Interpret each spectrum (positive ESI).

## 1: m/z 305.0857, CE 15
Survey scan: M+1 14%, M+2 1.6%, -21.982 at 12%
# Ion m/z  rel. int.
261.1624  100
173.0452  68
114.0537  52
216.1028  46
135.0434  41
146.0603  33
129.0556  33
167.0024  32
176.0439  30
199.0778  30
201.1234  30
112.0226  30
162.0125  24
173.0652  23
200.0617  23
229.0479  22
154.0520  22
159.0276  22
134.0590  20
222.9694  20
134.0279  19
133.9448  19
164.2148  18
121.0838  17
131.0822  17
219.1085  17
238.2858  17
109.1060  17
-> Neutral losses: C5H7NO3 to 176.0439, C5H8O4 to 173.0452, C6H10O4 to 159.0276, C6H8O6 to 129.0556. Retention 108 s.

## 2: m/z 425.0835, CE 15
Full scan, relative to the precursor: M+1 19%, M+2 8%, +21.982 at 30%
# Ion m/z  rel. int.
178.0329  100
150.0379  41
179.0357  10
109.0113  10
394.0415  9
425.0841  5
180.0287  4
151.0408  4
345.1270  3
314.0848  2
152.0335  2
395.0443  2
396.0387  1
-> C18H21N2O6S2+; most likely C18H20N2O6S2 as [M+H]+. No structure assigned. Retention 177 s.
Peak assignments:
425.0841 precursor
394.0415 C17H16NO6S2+ (loss of CH5N)
180.0287 C8H6NO4+
178.0329 C9H8NOS+
150.0379 C8H8NS+
109.0113 C6H5S+
Ranked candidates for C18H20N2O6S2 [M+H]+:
CNCCN1C(=O)C(OS(=O)(=O)O)C(c2ccc(O)cc2)Sc2ccccc21 (in silico) 20%
CNCCN1C(=O)C(O)C(c2ccc(OS(=O)(=O)O)cc2)Sc2ccccc21 (in silico) 3%
something else 77%

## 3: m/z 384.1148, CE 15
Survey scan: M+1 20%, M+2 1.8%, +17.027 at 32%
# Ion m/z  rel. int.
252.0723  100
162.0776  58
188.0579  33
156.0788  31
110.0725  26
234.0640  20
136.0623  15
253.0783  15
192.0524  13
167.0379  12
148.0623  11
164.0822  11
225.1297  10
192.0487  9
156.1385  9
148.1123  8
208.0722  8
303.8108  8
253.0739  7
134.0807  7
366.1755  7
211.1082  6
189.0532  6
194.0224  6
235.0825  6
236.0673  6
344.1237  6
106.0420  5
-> Tentatively S-N6-succinyladenosine, O=C(O)CC(Nc1ncnc2c1ncn2C1OC(CO)C(O)C1O)C(=O)O (C14H17N5O8, [M+H]+). Retention 113 s.
Peak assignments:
252.0723 C9H10N5O4+
211.1082 C10H15N2O3+
208.0722 C9H10N3O3+
192.0524 C7H6N5O2+
188.0579 C8H6N5O+
148.1123 C10H14N+
148.0623 C6H6N5+
136.0623 C5H6N5+
134.0807 C5H12NO3+
Ranked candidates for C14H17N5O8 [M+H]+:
S-N6-succinyladenosine, O=C(O)CC(Nc1ncnc2c1ncn2C1OC(CO)C(O)C1O)C(=O)O 57%
something else 43%

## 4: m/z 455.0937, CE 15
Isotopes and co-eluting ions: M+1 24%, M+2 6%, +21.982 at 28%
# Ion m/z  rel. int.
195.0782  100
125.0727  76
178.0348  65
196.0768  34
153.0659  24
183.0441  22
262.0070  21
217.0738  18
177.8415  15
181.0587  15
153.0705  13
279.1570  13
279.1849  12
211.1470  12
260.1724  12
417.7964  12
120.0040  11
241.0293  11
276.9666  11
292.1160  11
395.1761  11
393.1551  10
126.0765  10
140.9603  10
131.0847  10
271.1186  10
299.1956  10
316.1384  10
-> C19H23N2O7S2+; most likely C19H22N2O7S2 as [M+H]+. No structure assigned. A better scan would help confirm this. Retention 175 s.
Peak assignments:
292.1160 C15H18NO5+
279.1570 C16H23O4+
262.0070 C5H12NO7S2+
211.1470 C16H19+
196.0768 C13H10NO+
195.0782 C9H11N2O3+
153.0659 C7H9N2O2+
131.0847 C10H11+

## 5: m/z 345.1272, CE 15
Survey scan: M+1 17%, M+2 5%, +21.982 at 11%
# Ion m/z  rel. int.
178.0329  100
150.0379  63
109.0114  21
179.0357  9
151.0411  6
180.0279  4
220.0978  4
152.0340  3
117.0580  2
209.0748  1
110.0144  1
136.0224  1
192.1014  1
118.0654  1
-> Likely CNCCN1C(=O)C(O)C(c2ccc(O)cc2)Sc2ccccc21 (C18H20N2O3S, [M+H]+). Class: Benzothiazepines. Retention 185 s.
Peak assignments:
178.0329 C9H8NOS+
150.0379 C8H8NS+
109.0114 C6H5S+
Ranked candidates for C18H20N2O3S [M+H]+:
CNCCN1C(=O)C(O)C(c2ccc(O)cc2)Sc2ccccc21 72%
something else 28%

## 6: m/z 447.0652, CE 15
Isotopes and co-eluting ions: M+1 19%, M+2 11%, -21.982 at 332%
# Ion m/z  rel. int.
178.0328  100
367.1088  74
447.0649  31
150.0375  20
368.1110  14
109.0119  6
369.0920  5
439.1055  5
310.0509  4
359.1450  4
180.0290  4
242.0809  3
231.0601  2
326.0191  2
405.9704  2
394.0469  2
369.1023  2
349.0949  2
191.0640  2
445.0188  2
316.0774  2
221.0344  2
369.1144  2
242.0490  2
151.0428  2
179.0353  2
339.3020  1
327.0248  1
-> C18H20N2NaO6S2+; most likely C18H20N2O6S2 as [M+Na]+. No structure assigned. Another ion of the same compound would help confirm this. Retention 178 s.
Peak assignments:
447.0649 precursor
367.1088 C18H20N2NaO3S+ (loss of SO3)
150.0375 C8H8NS+

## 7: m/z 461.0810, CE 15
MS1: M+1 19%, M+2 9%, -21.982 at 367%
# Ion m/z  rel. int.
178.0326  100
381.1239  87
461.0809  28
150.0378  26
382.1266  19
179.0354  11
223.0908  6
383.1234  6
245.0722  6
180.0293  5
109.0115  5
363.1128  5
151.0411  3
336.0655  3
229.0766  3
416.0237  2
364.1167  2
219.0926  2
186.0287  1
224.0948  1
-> C19H22N2NaO6S2+; most likely C19H22N2O6S2 as [M+Na]+. No structure assigned. Another ion of the same compound would help confirm this. Retention 178 s.
Peak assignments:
461.0809 precursor
383.1234 C18H20N2NaO6+ (loss of CH2S2)
381.1239 C19H22N2NaO3S+ (loss of SO3)
363.1128 C19H20N2NaO2S+ (loss of H2O4S)
180.0293 C8H6NO4+
150.0378 C8H8NS+
109.0115 C6H5S+

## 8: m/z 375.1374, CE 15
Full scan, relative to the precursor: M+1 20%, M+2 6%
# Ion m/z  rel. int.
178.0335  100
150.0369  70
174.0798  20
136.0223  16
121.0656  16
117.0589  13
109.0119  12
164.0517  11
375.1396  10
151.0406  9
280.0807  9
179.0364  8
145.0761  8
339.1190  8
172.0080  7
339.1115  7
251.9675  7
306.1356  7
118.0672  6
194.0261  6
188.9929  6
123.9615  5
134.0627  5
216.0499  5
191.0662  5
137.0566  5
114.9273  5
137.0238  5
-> Candidate ion formulas, none certain: C19H23N2O4S+ 0.57. If right, neutral C19H22N2O4S, [M+H]+. If C19H23N2O4S+: main product ions: 339.1190 C19H19N2O2S+, 280.0807 C17H14NOS+, 216.0499 C12H10NOS+, 194.0261 C9H8NO2S+, 178.0335 C9H8NOS+, 164.0517 C9H10NS+, 150.0369 C8H8NS+, 145.0761 C9H9N2+, 137.0566 C3H9N2O4+, 136.0223 C7H6NS+, 134.0627 C5H12NOS+, 121.0656 C8H9O+, 118.0672 C5H12NS+, 109.0119 C6H5S+. Retention 148 s.

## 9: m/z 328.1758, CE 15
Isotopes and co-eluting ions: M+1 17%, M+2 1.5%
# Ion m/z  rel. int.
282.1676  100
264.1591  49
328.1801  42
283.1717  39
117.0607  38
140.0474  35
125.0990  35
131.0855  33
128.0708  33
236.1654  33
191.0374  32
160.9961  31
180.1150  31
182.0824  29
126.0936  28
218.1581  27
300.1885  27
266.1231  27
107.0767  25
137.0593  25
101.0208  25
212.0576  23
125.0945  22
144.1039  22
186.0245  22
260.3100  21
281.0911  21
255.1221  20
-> Best ion formula, uncertain: C16H26NO6+. Retention 158 s.

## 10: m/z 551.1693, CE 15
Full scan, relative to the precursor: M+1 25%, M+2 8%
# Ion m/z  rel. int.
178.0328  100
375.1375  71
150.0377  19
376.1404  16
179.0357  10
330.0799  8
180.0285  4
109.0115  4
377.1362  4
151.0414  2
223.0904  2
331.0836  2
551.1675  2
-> Neutral losses: C6H8O6 to 375.1375. Candidate ion formulas, none certain: C25H31N2O10S+ 0.15. Retention 148 s.

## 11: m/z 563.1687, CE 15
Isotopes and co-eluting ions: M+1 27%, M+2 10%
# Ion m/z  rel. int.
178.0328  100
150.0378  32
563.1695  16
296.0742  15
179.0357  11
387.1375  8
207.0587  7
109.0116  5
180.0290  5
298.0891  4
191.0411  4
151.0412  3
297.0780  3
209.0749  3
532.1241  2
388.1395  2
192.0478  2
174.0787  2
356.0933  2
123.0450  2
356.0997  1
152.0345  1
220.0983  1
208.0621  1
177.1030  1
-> Candidate ion formulas, none certain: C26H31N2O10S+ 0.10. Retention 156 s.

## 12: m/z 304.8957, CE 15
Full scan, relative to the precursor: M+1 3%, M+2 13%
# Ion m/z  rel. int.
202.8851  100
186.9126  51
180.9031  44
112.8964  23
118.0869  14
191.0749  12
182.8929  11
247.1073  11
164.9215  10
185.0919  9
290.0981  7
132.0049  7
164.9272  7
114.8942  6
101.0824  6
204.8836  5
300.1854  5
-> Reads as inorganic or metal-containing ion. A better scan would help confirm this. Retention 40 s.

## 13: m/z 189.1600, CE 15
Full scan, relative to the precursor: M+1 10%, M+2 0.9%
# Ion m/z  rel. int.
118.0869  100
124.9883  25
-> Best ion formula, uncertain: C9H21N2O2+. A better scan would help confirm this. Retention 42 s.
Peak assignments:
118.0869 C5H12NO2+ (loss of C4H9N)

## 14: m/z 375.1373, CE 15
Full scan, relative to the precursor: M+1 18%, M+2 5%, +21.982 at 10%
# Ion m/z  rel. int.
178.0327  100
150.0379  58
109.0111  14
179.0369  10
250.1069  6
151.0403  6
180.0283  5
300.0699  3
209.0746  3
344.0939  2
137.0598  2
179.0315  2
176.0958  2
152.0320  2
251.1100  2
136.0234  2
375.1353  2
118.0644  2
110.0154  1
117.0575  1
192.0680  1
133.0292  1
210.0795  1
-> C19H23N2O4S+; most likely C19H22N2O4S as [M+H]+. No structure assigned. Class: Benzothiazepines. Retention 180 s.
Peak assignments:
375.1353 precursor
250.1069 C13H16NO4+
180.0283 C8H6NO4+
178.0327 C9H8NOS+
150.0379 C8H8NS+
109.0111 C6H5S+

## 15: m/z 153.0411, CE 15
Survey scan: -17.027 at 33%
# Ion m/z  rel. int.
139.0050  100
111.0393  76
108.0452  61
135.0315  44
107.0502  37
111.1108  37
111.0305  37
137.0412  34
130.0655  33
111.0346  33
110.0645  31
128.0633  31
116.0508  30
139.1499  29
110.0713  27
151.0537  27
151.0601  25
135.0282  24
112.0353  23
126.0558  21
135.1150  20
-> Ion formula C5H5N4O2+; adduct and structure open. A better scan would help confirm this. Much of the strong signal is not assigned to this ion. Retention 106 s.

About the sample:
Instrument: Waters SYNAPT G2-S
